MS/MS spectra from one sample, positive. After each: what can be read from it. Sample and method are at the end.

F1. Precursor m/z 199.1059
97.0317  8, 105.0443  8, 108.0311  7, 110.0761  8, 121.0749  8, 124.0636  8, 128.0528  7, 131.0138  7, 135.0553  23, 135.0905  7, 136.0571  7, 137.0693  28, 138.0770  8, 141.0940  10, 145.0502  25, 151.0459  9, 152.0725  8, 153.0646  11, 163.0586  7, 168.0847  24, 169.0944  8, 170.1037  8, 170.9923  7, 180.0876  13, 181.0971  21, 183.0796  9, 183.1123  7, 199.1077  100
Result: Mass differences fit CH2O to 169.0944, C2H6O to 153.0646. RT 0.3 min.

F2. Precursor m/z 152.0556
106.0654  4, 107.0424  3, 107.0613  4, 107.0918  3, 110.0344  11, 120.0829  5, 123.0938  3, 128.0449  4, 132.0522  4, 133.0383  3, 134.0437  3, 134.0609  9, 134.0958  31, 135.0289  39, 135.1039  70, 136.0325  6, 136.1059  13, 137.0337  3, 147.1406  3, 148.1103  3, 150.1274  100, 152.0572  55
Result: The ion is C5H6N5O+. Much of the strong signal is not assigned to this ion. RT 0.4 min.

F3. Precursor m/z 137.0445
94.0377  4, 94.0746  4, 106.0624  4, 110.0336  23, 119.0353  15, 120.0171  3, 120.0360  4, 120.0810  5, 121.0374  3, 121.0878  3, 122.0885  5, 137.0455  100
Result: Mass differences fit NH3 to 120.0171, HCN to 110.0336, HNCO to 94.0377. RT 0.4 min.

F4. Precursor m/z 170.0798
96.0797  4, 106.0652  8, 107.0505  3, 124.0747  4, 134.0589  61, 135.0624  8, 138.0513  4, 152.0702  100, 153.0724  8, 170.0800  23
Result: Likely formula C8H11NO3 ([M+H]+, ion C8H12NO3+). RT 0.4 min.
Chance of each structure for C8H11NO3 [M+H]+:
pyridoxine, Cc1ncc(CO)c(CO)c1O: 15%
none of these: 85%
Fragment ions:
96.0797 C6H10N+ (C2H2O3 lost)
106.0652 C7H8N+ (CH2O2 + H2O lost)
124.0747 C7H10NO+ (CH2O2 lost)
134.0589 C8H8NO+ (2 H2O lost)
152.0702 C8H10NO2+ (H2O lost)
170.0800 C8H12NO3+ precursor

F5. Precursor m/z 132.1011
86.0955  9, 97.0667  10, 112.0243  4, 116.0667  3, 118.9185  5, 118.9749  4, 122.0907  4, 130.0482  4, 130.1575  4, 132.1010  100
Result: The ion is C6H14NO2+. A better scan would help confirm this. RT 0.4 min.

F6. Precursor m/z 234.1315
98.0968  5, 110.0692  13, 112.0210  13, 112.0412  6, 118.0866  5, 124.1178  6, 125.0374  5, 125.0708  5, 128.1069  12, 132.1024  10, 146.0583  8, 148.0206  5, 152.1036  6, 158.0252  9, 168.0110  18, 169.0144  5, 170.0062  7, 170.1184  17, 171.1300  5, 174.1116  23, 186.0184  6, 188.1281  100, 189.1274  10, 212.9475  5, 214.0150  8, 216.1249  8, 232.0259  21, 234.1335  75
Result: Tentative composition C10H20NO5+. A better scan would help confirm this. RT 0.4 min.
Fragment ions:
98.0968 C6H12N+
118.0866 C5H12NO2+
128.1069 C7H14NO+
132.1024 C6H14NO2+
146.0583 C9H8NO+ (CH12O4 lost)
170.1184 C9H16NO2+ (CH2O2 + H2O lost)
174.1116 C8H16NO3+ (C2H4O2 lost)
188.1281 C9H18NO3+ (CH2O2 lost)
216.1249 C10H18NO4+ (H2O lost)
234.1335 C10H20NO5+ precursor

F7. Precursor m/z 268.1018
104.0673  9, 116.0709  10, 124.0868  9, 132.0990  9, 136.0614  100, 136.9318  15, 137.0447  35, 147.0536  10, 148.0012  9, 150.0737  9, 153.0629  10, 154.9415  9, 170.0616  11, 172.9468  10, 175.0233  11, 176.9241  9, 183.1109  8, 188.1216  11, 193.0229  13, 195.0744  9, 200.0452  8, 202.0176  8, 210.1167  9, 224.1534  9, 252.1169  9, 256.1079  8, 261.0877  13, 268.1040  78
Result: Likely formula C10H13N5O4 ([M+H]+, ion C10H14N5O4+). A better scan would help confirm this. RT 0.4 min.
Chance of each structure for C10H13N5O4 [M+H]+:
Adenosine, Nc1ncnc2c1ncn2C1OC(CO)C(O)C1O: 17%
none of these: 83%
Fragment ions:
116.0709 C5H10NO2+
124.0868 C6H10N3+
136.0614 C5H6N5+
137.0447 C5H5N4O+
193.0229 C8H5N2O4+ (C2H9N3 lost)
268.1040 C10H14N5O4+ precursor

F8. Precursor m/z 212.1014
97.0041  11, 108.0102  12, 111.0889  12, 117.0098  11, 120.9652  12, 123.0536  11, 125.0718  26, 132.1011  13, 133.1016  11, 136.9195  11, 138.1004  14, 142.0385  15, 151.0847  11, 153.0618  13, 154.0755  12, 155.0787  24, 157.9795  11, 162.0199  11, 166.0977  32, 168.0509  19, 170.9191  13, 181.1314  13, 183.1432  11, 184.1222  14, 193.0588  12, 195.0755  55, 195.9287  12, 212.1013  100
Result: The ion is C9H14N3O3+. A better scan would help confirm this. RT 0.5 min.

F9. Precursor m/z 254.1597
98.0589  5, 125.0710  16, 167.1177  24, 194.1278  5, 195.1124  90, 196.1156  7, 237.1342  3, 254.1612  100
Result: [M+H]+ of C11H19N5O2; a weak lead is Verpacamide A, NC(N)=NCCCC1NC(=O)C2CCCN2C1=O or something close to it. A better scan would help confirm this. RT 0.5 min.
Chance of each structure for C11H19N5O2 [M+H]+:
Verpacamide A, NC(N)=NCCCC1NC(=O)C2CCCN2C1=O: 51%
none of these: 49%
Fragment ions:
98.0589 C5H8NO+
125.0710 C6H9N2O+
167.1177 C9H15N2O+ (C2H5N3O lost)
194.1278 C10H16N3O+ (CH4N2O lost)
195.1124 C10H15N2O2+ (CH5N3 lost)
254.1612 C11H20N5O2+ precursor

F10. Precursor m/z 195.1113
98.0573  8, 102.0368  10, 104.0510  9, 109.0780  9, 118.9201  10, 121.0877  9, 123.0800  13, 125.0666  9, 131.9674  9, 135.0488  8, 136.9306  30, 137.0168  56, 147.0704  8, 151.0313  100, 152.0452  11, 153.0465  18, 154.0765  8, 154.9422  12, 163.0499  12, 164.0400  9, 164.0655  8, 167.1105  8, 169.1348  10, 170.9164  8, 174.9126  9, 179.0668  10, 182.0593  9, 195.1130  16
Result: Tentative composition C10H15N2O2+. May be an in-source fragment. Much of the strong signal is not assigned to this ion. RT 0.5 min.

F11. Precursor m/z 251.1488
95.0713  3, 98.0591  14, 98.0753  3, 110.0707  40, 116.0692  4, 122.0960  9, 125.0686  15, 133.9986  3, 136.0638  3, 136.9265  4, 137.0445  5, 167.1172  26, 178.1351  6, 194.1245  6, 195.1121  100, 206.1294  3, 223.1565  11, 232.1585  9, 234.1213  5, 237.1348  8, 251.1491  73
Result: Likely formula C12H18N4O2 ([M+H]+, ion C12H19N4O2+). RT 0.5 min.
Chance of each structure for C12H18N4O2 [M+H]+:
Cyclo(histidyl-leucyl), CC(C)CC1NC(=O)C(Cc2cnc[nH]2)NC1=O: 37%
none of these: 63%
Fragment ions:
98.0591 C5H8NO+
110.0707 C5H8N3+
122.0960 C8H12N+
137.0445 C5H5N4O+
167.1172 C9H15N2O+ (C3H4N2O lost)
195.1121 C10H15N2O2+ (C2H4N2 lost)
223.1565 C11H19N4O+ (CO lost)
234.1213 C12H16N3O2+ (NH3 lost)
237.1348 C11H17N4O2+ (CH2 lost)
251.1491 C12H19N4O2+ precursor

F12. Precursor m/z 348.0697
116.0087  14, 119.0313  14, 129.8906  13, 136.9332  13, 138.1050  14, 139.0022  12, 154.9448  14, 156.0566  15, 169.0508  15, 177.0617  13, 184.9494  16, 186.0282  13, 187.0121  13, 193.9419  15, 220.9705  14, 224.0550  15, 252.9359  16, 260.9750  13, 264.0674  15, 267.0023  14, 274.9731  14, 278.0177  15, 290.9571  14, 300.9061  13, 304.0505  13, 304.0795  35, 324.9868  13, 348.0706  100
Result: Tentative composition C10H15N5O7P+. A better scan would help confirm this. RT 0.5 min.
Fragment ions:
177.0617 C4H9N4O4+
278.0177 C7H9N3O7P+ (C3H6N2 lost)
304.0795 C9H15N5O5P+ (CO2 lost)
348.0706 C10H15N5O7P+ precursor

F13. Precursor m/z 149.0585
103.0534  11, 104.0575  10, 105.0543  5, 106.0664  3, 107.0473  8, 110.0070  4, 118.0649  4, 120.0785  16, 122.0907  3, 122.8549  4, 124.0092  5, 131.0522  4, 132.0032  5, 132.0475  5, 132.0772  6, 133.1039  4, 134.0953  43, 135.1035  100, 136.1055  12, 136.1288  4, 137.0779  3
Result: The ion is C9H9O2+. A better scan would help confirm this. Much of the strong signal is not assigned to this ion. RT 0.6 min.

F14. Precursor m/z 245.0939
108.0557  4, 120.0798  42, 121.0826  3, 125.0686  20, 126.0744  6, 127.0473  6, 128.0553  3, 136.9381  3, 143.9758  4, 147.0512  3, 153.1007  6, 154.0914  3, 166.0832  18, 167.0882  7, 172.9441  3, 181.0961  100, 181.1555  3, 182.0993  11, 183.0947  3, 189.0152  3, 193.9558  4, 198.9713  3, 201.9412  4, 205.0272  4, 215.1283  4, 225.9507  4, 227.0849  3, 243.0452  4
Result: Tentative composition C13H13N2O3+. RT 0.6 min.

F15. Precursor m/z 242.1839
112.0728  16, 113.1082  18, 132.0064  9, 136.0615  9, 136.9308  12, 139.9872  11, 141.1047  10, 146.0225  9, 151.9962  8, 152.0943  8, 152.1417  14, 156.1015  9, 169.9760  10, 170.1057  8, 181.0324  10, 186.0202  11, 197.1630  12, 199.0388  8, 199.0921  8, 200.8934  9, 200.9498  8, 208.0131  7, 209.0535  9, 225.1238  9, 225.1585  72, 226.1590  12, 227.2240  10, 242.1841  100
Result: Mass differences fit CH3NO to 197.1630. RT 0.8 min.

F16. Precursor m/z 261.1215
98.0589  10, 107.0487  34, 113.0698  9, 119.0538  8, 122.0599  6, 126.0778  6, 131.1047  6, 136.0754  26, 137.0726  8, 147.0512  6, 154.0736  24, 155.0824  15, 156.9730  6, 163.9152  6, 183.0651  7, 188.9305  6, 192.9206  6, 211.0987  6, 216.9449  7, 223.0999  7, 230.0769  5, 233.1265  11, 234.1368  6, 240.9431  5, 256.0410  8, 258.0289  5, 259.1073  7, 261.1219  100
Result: The ion is C14H17N2O3+. A better scan would help confirm this. RT 1.8 min.

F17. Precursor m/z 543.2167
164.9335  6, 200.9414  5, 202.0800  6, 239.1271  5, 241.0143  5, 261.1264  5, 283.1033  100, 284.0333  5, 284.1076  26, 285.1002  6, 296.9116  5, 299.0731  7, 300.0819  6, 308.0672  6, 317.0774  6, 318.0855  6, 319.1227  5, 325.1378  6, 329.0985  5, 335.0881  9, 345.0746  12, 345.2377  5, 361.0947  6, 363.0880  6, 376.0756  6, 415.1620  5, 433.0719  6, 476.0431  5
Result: Tentative composition C28H32N4NaO6+. A better scan would help confirm this. RT 2.0 min.
Fragment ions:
300.0819 C14H15NNaO5+
361.0947 C19H13N4O4+
363.0880 C21H15O6+
376.0756 C19H15NNaO6+

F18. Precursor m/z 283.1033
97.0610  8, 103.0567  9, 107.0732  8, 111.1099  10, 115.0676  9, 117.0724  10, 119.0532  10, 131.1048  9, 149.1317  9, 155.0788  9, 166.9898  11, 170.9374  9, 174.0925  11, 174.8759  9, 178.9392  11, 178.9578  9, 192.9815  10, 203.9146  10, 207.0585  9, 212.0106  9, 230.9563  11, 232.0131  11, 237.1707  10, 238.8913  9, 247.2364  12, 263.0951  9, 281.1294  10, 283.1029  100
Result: Tentative composition C14H16N2NaO3+. This ion alone may not settle the call. RT 2.0 min.

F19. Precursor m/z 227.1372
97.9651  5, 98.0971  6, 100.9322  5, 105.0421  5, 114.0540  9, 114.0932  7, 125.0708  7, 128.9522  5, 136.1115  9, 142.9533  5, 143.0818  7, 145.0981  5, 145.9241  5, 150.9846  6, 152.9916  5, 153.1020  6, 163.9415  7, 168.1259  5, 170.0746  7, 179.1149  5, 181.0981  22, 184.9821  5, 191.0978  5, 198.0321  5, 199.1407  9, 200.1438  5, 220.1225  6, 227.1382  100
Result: The ion is C11H19N2O3+. A better scan would help confirm this. RT 2.4 min.

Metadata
Source: Fusobacterium periodonticum
MS platform: maXis
Preparation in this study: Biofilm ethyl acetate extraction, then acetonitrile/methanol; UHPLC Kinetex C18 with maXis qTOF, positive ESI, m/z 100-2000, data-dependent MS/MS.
Sample: material: biofilm extract
Dataset: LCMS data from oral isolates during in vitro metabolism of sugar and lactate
